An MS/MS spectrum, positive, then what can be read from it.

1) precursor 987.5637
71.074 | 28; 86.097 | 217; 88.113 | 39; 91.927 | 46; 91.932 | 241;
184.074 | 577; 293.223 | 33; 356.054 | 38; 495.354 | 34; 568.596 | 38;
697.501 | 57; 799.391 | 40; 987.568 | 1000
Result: Small ions: 88.113 C5H14N+, 86.097 C5H12N+. Retention 5.6 min.

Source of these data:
Species: Homo sapiens
Acquired on: Q-Exactive
Study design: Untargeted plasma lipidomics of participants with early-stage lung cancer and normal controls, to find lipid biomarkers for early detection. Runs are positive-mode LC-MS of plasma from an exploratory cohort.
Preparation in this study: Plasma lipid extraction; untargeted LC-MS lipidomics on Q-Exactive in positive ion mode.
Material: plasma
Clinical group: normal control
Method: positive mode LC-MS, Q-Exactive
Study: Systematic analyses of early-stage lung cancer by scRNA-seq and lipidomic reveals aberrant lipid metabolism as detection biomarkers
